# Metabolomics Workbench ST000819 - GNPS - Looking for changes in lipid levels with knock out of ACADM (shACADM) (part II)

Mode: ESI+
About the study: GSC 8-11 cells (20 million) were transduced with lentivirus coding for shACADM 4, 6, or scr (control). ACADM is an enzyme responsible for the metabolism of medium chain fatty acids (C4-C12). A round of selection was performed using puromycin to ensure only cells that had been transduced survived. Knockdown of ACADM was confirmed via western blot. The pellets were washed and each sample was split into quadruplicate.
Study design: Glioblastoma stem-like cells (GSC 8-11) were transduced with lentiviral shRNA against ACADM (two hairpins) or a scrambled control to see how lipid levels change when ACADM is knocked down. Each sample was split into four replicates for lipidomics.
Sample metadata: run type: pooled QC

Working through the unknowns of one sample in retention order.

add_spectrum(Title="S1", RtSeconds=194, ParentMz=574.3822, data=[(574.382, 999, "precursor"), (515.308, 340, "C25H49NaO7P+"), (557.454, 52), (104.108, 29, "C5H14NO+"), (369.336, 20, "C23H45O3+")])
Assignment: C28H58NNaO7P+; most likely C28H58NO7P as [M+Na]+. No structure assigned. Confidence 0.85.

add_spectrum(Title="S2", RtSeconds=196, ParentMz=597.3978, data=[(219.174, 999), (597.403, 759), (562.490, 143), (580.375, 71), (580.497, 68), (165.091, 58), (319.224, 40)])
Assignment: Tentative formulas, best first: C34H53N4O5+, score 0.18.

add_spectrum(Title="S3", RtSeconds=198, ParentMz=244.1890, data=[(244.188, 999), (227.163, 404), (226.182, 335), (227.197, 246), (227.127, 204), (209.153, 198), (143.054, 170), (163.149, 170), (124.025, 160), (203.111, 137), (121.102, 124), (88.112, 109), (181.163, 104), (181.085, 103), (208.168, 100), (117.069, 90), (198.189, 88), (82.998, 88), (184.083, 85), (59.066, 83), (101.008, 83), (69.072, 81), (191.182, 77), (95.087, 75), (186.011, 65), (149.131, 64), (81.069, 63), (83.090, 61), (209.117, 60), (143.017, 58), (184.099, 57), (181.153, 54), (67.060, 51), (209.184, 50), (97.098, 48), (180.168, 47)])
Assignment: Losses from the precursor: NH3 to 227.163, H2O + NH3 to 209.153. Fragments with one fitting formula: 88.112 C5H14N+.

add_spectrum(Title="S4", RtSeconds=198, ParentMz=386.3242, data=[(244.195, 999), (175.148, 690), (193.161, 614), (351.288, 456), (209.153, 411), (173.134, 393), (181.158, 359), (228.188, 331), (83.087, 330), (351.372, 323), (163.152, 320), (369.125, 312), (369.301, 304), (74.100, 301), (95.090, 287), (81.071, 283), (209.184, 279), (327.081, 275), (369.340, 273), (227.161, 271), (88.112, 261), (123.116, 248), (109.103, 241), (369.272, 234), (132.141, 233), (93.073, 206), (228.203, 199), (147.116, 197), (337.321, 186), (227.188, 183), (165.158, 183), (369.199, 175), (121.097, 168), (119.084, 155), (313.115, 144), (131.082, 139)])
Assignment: Losses from the precursor: NH3 to 369.301, H2O + NH3 to 351.288. Fragments with one fitting formula: 147.116 C11H15+, 121.097 C4H13N2O2+, 88.112 C5H14N+.

add_spectrum(Title="S5", RtSeconds=199, ParentMz=490.3859, data=[(490.388, 999, "precursor"), (455.337, 615), (313.274, 279, "C19H37O3+"), (100.113, 257, "C6H14N+"), (432.363, 96, "C28H48O3+•"), (432.344, 53), (143.070, 35, "C7H11O3+"), (473.339, 34)])
Assignment: C30H52NO4+; most likely C30H51NO4 as [M+H]+. No structure assigned. Confidence 0.70.

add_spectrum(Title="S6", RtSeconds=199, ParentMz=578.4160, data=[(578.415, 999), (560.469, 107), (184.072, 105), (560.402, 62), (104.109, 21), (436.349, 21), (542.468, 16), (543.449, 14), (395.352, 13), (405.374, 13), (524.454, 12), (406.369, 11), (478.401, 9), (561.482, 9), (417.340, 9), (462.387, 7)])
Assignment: The ion is C30H61NO7P+.

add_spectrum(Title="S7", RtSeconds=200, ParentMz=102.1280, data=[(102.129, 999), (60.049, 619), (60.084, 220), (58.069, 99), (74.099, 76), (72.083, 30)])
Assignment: Tentative composition C6H16N+.

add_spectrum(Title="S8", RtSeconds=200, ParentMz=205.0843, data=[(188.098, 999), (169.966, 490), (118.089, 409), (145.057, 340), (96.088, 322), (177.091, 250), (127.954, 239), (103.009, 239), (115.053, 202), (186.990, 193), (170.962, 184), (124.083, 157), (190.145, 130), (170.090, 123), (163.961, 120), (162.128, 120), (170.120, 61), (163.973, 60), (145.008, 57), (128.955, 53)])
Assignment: Losses from the precursor: CO to 177.091.

add_spectrum(Title="S9", RtSeconds=200, ParentMz=286.2384, data=[(269.211, 999, "C16H29O3+"), (251.200, 614, "C16H27O2+"), (286.238, 451, "precursor"), (233.189, 143, "C16H25O+"), (59.065, 84), (223.206, 78, "C15H27O+"), (215.177, 61), (155.145, 59), (149.137, 55), (71.086, 47, "C5H11+"), (88.112, 47, "C5H14N+"), (81.072, 42), (251.238, 41), (83.087, 41, "C6H11+")])
Assignment: Tentative composition C16H32NO3+. Confidence 0.80.

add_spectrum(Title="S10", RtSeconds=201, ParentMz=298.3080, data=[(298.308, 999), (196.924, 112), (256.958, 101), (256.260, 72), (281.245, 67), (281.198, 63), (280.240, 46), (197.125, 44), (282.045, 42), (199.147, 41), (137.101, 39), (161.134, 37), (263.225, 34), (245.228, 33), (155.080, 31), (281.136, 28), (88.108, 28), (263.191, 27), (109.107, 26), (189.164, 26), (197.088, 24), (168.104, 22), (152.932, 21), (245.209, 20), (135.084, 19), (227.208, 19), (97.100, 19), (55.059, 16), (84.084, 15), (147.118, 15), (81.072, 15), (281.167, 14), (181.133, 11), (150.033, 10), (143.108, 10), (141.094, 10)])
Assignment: No annotation.

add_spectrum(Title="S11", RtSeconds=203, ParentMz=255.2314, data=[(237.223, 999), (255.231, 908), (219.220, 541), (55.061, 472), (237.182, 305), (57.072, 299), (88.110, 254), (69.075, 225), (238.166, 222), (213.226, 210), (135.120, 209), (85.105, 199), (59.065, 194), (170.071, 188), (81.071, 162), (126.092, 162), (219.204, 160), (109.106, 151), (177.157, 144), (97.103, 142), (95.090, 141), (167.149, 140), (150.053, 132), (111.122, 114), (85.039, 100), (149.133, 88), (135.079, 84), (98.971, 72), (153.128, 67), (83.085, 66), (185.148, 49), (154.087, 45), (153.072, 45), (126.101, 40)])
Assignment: The ion is C16H31O2+.

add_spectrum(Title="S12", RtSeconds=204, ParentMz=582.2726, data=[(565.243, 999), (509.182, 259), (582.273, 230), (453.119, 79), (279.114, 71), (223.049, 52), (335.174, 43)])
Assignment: Tentative composition C29H46NO7P2+.

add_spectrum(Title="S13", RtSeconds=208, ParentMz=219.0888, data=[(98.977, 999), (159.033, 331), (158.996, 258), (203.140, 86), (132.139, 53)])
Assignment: Reads as metal adduct ion. Confidence 0.71.

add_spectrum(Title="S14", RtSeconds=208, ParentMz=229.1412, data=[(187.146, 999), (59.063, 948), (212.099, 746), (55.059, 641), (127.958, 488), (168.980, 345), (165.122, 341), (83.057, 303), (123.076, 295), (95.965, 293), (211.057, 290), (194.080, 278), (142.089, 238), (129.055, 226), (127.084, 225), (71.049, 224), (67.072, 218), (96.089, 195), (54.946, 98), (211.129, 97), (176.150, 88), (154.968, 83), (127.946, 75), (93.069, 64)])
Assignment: Tentative composition C12H21O4+. This scan alone may not settle the call.

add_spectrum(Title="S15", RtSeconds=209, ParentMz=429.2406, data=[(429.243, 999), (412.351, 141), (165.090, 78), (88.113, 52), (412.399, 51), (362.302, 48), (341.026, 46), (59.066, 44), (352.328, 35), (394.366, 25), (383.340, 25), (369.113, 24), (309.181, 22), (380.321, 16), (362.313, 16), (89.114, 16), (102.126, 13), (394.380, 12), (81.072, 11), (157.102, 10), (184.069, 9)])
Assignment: Fragments with one fitting formula: 157.102 C12H13+, 88.113 C5H14N+.

add_spectrum(Title="S16", RtSeconds=209, ParentMz=515.3335, data=[(515.332, 999, "precursor"), (471.343, 293, "C28H48NaO4+"), (453.333, 129, "C28H46NaO3+"), (455.311, 25, "C27H44NaO4+"), (389.297, 20), (231.100, 19, "C12H16NaO3+"), (455.327, 12)])
Assignment: Tentative composition C29H48NaO6+. Confidence 0.63.
